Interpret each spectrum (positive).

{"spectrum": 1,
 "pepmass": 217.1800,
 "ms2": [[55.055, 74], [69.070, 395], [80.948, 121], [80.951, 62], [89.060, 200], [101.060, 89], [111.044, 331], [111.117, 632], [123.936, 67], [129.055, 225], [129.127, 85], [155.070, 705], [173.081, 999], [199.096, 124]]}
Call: Ion C12H25O3+, likely [M+H]+ of C12H24O3; structure open. Elutes at 3.6 min.

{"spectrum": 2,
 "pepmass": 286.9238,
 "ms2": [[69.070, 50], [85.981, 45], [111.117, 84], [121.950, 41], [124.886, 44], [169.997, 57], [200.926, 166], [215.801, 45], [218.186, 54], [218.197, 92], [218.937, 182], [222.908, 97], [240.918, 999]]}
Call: Likely inorganic or metal-containing ion. Elutes at 3.5 min.

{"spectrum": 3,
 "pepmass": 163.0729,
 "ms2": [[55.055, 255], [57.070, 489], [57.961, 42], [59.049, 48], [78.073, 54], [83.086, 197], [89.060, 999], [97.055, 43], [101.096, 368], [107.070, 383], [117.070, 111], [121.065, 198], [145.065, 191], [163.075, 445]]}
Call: Ion C10H11O2+, likely [M+H]+ of C10H10O2; structure open. Elutes at 3.7 min.

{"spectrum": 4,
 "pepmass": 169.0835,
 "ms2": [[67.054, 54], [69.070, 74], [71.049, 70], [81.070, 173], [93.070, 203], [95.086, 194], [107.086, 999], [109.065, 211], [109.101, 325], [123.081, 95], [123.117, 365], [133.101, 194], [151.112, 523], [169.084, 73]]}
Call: Fragments with one fitting formula: 71.049 C4H7O+, 69.070 C5H9+. Formula: undetermined. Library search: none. Elutes at 3.7 min.

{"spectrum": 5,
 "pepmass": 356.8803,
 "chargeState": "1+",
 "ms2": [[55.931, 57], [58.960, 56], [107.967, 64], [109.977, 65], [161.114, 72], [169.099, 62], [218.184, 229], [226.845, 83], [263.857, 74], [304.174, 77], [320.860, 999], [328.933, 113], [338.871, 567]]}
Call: Likely inorganic or metal-containing ion. Elutes at 3.7 min.

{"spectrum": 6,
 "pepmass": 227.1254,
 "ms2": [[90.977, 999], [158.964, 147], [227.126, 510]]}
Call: Composition C10H20NaO4+; not identified further. Another ion of the same compound would help confirm this. Some main peaks are unassigned, so the spectrum may be mixed. Elutes at 3.6 min.

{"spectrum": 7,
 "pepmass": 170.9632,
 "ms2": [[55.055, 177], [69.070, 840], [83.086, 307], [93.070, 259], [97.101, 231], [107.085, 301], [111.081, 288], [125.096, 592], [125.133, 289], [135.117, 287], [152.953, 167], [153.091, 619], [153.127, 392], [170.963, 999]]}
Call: Losses from the precursor: H2O to 152.953. Formula: undetermined. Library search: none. Elutes at 3.7 min.

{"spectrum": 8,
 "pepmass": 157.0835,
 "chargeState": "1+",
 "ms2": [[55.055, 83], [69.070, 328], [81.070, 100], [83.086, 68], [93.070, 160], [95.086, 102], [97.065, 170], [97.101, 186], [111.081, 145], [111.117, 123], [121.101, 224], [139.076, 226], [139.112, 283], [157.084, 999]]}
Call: Ion C6H14NaO3+, likely [M+Na]+ of C6H14O3; structure open. Elutes at 3.9 min.

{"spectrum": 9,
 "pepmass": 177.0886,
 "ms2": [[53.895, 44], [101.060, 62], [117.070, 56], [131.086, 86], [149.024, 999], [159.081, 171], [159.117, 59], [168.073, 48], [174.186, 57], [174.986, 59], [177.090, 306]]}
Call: Composition C9H14NaO2+; not identified further. Another ion of the same compound would help confirm this. Elutes at 3.7 min.

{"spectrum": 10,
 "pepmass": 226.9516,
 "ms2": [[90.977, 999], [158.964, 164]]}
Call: Likely inorganic or metal-containing ion. Elutes at 3.6 min.

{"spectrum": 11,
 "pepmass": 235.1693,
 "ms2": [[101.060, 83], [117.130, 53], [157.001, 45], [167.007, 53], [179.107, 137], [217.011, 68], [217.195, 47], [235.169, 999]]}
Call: Tentative composition C15H23O2+. Elutes at 3.8 min.

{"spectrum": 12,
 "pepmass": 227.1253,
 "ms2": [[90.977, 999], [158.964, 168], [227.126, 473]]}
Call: Composition C10H20NaO4+; not identified further. Another ion of the same compound would help confirm this. Some main peaks are unassigned, so the spectrum may be mixed. Elutes at 4.0 min.

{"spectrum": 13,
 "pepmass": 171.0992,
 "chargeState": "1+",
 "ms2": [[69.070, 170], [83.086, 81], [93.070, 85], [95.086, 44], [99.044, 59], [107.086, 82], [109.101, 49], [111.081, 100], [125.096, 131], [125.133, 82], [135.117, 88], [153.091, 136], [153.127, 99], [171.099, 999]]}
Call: Fragments with one fitting formula: 99.044 C5H7O2+. Formula: undetermined. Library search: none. Elutes at 3.7 min.

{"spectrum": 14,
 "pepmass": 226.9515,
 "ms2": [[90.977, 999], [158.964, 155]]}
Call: Probably not a sample metabolite as such: salt cluster ion, C3HO4F3Na3+. This scan alone may not settle the call. Elutes at 4.0 min.

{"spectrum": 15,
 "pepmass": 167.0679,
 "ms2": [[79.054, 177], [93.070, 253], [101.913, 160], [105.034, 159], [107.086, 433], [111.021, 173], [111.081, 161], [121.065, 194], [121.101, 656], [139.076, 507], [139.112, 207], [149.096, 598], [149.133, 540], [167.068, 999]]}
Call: Fragments with one fitting formula: 111.081 C7H11O+. Formula: undetermined. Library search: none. Elutes at 3.7 min.

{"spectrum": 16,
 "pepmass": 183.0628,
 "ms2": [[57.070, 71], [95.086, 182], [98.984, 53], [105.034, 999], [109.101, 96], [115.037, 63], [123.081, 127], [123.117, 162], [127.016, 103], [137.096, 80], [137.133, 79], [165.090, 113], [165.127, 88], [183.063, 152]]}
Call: Tentative composition C7H12NaO4+. Elutes at 3.8 min.
Structure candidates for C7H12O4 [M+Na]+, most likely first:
  3,3-Dimethylglutaric acid, CC(C)(CC(=O)O)CC(=O)O: 8%
  2,2-dimethylglutaric acid, CC(C)(CCC(=O)O)C(=O)O: 6%
  not listed: 86%
Assigned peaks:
  57.070 C4H9+
  105.034 C7H5O+ (H7NaO3 lost)
  115.037 C3H8NaO3+ (C4H4O lost)
  183.063 C7H12NaO4+ (precursor)

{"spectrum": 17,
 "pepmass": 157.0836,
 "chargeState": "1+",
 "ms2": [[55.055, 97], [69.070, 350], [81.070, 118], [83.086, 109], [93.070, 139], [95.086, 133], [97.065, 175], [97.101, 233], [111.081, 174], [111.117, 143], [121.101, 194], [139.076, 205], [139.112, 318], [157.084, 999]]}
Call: Ion C6H14NaO3+, likely [M+Na]+ of C6H14O3; structure open. Elutes at 3.6 min.

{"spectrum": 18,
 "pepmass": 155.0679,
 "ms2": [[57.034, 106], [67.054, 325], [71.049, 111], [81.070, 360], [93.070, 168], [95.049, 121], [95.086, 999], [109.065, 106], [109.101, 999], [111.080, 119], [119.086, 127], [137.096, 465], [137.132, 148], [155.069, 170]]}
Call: Tentative composition C6H12NaO3+. Some main peaks are unassigned, so the spectrum may be mixed. Elutes at 3.7 min.

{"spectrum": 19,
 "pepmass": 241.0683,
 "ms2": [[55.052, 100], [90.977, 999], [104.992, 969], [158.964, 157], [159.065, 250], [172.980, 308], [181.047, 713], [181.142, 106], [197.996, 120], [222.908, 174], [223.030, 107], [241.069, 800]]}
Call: Composition C9H14NaO6+; not identified further. Elutes at 4.0 min.

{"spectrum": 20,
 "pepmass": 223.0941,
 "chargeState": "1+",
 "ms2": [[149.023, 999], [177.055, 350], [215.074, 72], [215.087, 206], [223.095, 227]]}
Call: Composition C10H16NaO4+; not identified further. Another ion of the same compound would help confirm this. Some main peaks are unassigned, so the spectrum may be mixed. Elutes at 3.7 min.

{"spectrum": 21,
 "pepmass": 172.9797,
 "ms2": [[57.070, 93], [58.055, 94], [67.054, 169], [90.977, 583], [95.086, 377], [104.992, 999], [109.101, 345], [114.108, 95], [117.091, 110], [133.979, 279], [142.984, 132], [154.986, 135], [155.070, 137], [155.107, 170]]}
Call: Probably not a sample metabolite as such: salt cluster ion, C3H4O4Na3+. Elutes at 3.9 min.

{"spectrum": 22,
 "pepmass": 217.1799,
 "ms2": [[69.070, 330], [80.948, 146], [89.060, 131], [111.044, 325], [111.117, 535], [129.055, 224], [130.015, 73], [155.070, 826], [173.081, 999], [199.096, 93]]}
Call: Ion C12H25O3+, likely [M+H]+ of C12H24O3; structure open. Elutes at 4.0 min.

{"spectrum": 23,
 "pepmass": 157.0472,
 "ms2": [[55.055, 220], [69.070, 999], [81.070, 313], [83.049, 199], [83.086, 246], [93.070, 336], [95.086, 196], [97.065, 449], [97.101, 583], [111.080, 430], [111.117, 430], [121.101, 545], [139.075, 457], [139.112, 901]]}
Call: Tentative composition C5H10NaO4+. Some main peaks are unassigned, so the spectrum may be mixed. Elutes at 3.8 min.

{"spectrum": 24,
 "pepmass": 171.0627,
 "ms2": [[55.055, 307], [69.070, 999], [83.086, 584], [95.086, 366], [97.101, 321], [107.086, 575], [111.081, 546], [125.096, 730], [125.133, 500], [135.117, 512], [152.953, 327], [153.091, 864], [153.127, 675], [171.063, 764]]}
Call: Ion C6H12NaO4+, likely [M+Na]+ of C6H12O4; structure open. Elutes at 3.8 min.

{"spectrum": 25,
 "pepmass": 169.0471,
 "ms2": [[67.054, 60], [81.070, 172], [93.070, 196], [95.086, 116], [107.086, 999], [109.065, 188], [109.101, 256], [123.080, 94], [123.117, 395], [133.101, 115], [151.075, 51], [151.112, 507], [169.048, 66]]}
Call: Tentative composition C6H10NaO4+. This scan alone may not settle the call. Some main peaks are unassigned, so the spectrum may be mixed. Elutes at 3.8 min.

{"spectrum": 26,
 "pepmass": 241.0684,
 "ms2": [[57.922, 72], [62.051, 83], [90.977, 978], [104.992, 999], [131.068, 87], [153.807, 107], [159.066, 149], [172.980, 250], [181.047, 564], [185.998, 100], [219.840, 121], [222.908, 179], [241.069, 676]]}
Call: Composition C9H14NaO6+; not identified further. Elutes at 3.6 min.

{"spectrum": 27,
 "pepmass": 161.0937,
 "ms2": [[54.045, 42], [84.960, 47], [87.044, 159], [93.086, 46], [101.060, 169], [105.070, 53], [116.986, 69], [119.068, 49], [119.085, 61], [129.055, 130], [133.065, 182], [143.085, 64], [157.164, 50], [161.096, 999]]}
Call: Ion C11H13O+, likely [M+H]+ of C11H12O; structure open. Elutes at 3.7 min.

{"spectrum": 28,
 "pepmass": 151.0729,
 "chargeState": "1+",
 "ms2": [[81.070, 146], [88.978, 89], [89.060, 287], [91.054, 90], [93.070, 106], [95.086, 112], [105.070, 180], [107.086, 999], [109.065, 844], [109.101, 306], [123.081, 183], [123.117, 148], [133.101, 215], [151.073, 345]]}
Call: Ion C9H11O2+, likely [M+H]+ of C9H10O2; structure open. Elutes at 4.0 min.
Assigned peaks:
  81.070 C6H9+ (C3H2O2 lost)
  91.054 C7H7+ (C2H4O2 lost)
  93.070 C7H9+ (C2H2O2 lost)
  95.086 C7H11+ (C2O2 lost)
  105.070 C8H9+ (CH2O2 lost)
  107.086 C8H11+ (CO2 lost)
  109.065 C7H9O+ (C2H2O lost)
  123.081 C8H11O+ (CO lost)

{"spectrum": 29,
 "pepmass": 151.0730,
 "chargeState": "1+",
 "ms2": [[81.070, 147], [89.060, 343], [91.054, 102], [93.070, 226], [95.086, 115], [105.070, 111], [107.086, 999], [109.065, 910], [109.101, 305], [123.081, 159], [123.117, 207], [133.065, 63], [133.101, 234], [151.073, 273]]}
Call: Ion C9H11O2+, likely [M+H]+ of C9H10O2; structure open. Elutes at 3.6 min.
Assigned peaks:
  81.070 C6H9+ (C3H2O2 lost)
  91.054 C7H7+ (C2H4O2 lost)
  93.070 C7H9+ (C2H2O2 lost)
  95.086 C7H11+ (C2O2 lost)
  105.070 C8H9+ (CH2O2 lost)
  107.086 C8H11+ (CO2 lost)
  109.065 C7H9O+ (C2H2O lost)
  123.081 C8H11O+ (CO lost)
  133.065 C9H9O+ (H2O lost)

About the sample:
MS platform: Q Exactive HF
Run details: run type: blank; method: positive mode LC-MS/MS, Q Exactive HF
Dataset: DOM Interlab-LCMS 2021 - Lab24
MassIVE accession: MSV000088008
